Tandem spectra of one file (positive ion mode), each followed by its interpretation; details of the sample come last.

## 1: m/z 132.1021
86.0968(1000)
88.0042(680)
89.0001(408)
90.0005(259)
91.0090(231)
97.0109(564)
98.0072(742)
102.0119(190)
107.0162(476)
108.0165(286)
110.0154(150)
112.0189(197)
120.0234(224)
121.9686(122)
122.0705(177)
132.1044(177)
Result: Likely formula C6H13NO2 ([M+H]+, ion C6H14NO2+). Some main peaks are unassigned, so the spectrum may be mixed. RT = 496 s

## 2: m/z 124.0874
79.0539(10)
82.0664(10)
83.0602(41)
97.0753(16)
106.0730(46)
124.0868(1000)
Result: The ion is C6H10N3+. RT = 496 s

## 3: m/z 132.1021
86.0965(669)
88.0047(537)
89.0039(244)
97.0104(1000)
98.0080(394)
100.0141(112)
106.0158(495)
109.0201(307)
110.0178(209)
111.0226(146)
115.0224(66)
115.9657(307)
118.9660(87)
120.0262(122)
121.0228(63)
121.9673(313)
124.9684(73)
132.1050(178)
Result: Likely formula C6H13NO2 ([M+H]+, ion C6H14NO2+). Some main peaks are unassigned, so the spectrum may be mixed. RT = 501 s

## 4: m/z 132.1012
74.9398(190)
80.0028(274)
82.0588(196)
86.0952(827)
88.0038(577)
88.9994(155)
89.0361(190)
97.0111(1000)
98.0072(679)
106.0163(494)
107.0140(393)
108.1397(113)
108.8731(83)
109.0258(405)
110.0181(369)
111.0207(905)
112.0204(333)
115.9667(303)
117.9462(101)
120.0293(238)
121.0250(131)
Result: The ion is C6H14NO2+. This scan alone may not settle the call. Some main peaks are unassigned, so the spectrum may be mixed. RT = 502 s

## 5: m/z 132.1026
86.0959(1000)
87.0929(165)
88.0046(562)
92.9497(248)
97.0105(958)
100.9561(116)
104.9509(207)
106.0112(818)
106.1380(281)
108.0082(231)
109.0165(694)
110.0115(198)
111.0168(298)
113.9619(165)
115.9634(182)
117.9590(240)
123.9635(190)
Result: Likely formula C6H13NO2 ([M+H]+, ion C6H14NO2+). Some main peaks are unassigned, so the spectrum may be mixed. RT = 503 s

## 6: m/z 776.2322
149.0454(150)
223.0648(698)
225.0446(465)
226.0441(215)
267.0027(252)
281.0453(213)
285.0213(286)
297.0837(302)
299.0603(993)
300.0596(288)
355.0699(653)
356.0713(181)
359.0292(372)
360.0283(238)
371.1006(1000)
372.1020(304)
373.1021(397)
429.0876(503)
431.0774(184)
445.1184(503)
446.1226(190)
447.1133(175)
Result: Reads as siloxane background ion. This scan alone may not settle the call. RT = 506 s

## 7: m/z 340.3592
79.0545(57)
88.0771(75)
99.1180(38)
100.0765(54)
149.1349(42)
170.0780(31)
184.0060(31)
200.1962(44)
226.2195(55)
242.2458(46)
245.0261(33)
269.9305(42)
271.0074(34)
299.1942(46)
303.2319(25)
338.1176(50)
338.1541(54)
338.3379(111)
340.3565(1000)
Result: Ion formula probably C22H46NO+. This scan alone may not settle the call. RT = 506 s

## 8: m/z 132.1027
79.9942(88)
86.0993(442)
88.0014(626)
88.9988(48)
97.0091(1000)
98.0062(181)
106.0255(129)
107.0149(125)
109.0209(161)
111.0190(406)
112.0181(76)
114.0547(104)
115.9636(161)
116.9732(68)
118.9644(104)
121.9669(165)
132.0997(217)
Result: The ion is C6H14NO2+. This scan alone may not settle the call. Some main peaks are unassigned, so the spectrum may be mixed. RT = 508 s

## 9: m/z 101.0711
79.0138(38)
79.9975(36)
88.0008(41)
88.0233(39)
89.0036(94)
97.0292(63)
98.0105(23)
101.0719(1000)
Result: Likely formula C4H8N2O ([M+H]+, ion C4H9N2O+). RT = 511 s

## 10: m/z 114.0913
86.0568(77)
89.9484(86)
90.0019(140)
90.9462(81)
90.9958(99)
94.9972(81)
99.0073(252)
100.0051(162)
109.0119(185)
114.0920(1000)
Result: Ion formula probably C6H12NO+. RT = 512 s

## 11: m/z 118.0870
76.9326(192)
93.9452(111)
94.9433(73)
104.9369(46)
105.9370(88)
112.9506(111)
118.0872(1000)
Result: Ion formula probably C5H12NO2+. This scan alone may not settle the call. RT = 513 s

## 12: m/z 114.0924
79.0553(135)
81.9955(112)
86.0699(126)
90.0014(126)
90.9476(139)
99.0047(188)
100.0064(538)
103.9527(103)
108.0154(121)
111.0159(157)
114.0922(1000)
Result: Losses from the precursor: H2O + NH3 to 79.0553. RT = 515 s

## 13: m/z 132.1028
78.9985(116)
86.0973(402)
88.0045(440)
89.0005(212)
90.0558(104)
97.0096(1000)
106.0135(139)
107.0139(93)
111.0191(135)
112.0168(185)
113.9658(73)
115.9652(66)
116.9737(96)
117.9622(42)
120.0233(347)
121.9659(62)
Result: The ion is C6H14NO2+. Some main peaks are unassigned, so the spectrum may be mixed. RT = 516 s

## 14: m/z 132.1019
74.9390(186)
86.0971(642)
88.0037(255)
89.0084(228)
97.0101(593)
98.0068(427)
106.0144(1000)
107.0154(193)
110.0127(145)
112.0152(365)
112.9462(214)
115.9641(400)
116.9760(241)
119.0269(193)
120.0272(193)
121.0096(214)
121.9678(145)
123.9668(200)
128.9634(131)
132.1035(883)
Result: Losses from the precursor: CH2O2 to 86.0971. By mass alone: 86.0971 C5H12N+. Possible markers: 86.0971 (leucine or isoleucine immonium). RT = 517 s

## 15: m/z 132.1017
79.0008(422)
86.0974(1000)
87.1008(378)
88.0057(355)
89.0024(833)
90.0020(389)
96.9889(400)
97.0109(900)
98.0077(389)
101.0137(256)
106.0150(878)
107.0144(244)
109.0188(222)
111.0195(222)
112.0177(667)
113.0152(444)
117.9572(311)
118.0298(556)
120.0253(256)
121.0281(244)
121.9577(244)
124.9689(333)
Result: Likely formula C6H13NO2 ([M+H]+, ion C6H14NO2+). Some main peaks are unassigned, so the spectrum may be mixed. RT = 517 s

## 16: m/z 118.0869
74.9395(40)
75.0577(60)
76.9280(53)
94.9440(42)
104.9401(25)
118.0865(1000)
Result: Ion formula probably C5H12NO2+. This scan alone may not settle the call. RT = 518 s

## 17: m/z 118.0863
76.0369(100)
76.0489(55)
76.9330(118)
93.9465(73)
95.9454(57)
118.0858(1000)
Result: Ion formula probably C5H12NO2+. RT = 519 s

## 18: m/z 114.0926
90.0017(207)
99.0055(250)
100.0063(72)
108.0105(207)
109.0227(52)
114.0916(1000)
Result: Ion formula probably C6H12NO+. RT = 519 s

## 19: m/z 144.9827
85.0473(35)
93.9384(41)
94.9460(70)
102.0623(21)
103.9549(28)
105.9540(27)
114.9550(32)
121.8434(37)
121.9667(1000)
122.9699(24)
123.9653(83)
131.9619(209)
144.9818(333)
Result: Reads as inorganic or metal-containing ion. RT = 522 s

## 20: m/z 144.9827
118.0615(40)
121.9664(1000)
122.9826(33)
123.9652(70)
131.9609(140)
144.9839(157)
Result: Reads as inorganic or metal-containing ion. RT = 523 s

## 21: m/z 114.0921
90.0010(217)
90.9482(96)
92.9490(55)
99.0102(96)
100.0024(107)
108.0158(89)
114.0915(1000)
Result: Ion formula probably C6H12NO+. This scan alone may not settle the call. RT = 527 s

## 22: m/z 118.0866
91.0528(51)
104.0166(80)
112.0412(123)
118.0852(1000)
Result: Ion formula probably C5H12NO2+. This scan alone may not settle the call. RT = 528 s

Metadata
Instrument: maXis
Run type: blank
Method: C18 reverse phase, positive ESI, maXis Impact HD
Dataset: HMP cultures full set
